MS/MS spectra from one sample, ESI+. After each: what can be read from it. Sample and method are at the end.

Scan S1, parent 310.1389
{136.076, 1000} "C8H10NO+"
{147.076, 695} "C5H11N2O3+"
{130.050, 472} "C5H8NO3+"
{75.044, 218} "C3H7O2+"
{213.123, 189} "C10H17N2O3+"
{164.092, 158} "C6H14NO4+"
{146.081, 154} "C6H12NO3+"
{70.065, 148} "C4H8N+"
{310.139, 127} "precursor"
{121.028, 119} "C7H5O2+"
{84.044, 111} "C4H6NO+"
{274.092, 96}
{167.034, 89} "C8H7O4+"
{147.044, 80} "C9H7O2+"
Interpretation: [M+H]+ of C14H19N3O5; probably tyrosylglutamine, NC(=O)CCC(NC(=O)C(N)Cc1ccc(O)cc1)C(=O)O or a near isomer. Likely class: Carboxylic acids and derivatives. Estimated probability 0.72. Observed at 0.4 min.
Structure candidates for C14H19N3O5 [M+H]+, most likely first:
  tyrosylglutamine, NC(=O)CCC(NC(=O)C(N)Cc1ccc(O)cc1)C(=O)O 0.72
  other 0.28

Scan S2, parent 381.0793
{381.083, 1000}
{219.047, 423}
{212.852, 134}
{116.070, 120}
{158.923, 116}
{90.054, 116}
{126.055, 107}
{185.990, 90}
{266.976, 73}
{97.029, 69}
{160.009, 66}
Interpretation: Reads as inorganic or metal-containing ion. A better scan would help confirm this. Estimated probability 0.78. Observed at 0.3 min.

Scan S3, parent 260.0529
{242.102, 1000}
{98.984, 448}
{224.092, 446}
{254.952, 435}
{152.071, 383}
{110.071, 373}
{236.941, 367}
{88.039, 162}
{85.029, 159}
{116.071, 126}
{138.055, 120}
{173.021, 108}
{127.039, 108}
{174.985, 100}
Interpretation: Ion formula C6H15NO8P+; adduct and structure open. Some main peaks are unassigned, so the spectrum may be mixed. Observed at 0.3 min.

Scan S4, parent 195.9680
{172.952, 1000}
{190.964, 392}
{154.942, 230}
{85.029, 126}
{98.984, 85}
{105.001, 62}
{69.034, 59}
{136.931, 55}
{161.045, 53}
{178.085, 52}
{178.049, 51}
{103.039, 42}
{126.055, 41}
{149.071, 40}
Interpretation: Reads as inorganic or metal-containing ion. A better scan would help confirm this. Estimated probability 0.78. Observed at 0.3 min.

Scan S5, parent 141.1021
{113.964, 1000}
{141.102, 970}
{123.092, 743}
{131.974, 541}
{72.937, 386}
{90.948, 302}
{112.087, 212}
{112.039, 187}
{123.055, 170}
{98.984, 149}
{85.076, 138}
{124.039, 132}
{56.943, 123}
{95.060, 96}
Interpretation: Ion formula C7H13N2O+; adduct and structure open. Observed at 0.3 min.

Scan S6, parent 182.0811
{136.076, 1000} "C8H10NO+ tyrosine immonium"
{113.964, 376}
{123.044, 367} "C7H7O2+"
{182.081, 366} "precursor"
{165.055, 337} "C9H9O3+"
{119.049, 212} "C8H7O+"
{131.974, 194}
{147.044, 174} "C9H7O2+"
{159.013, 106}
{159.969, 90}
{91.054, 72} "C7H7+ benzyl/tropylium"
{141.958, 64}
{164.071, 60} "C9H10NO2+"
{150.055, 54} "C8H8NO2+"
Interpretation: Likely Tyrosine, NC(Cc1ccc(O)cc1)C(=O)O (C9H11NO3, [M+H]+). Estimated probability 0.76. Observed at 0.3 min.
Structure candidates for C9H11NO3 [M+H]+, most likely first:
  Tyrosine, NC(Cc1ccc(O)cc1)C(=O)O 0.76
  other 0.24

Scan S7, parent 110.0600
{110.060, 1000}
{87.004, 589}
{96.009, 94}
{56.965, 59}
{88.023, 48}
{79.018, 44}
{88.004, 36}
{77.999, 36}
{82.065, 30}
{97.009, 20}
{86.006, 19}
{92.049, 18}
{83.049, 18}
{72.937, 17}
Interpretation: Best ion formula, uncertain: C6H8NO+. Possibly formed in the source. Observed at 0.3 min.

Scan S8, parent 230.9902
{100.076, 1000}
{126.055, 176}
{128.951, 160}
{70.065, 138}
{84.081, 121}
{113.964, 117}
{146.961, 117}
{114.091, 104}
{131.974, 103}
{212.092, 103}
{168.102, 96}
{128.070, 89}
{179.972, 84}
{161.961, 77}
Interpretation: No confident formula. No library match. Observed at 0.3 min.

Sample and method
Source: Homo sapiens
Acquired on: Q Exactive
Preparation in this study: C18 reversed-phase UHPLC, positive mode, Thermo Q-Exactive; 5 µL injection.
Time: 19:00
Method: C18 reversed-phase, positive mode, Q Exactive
Data set: SEED - - part 1 Jan 2018
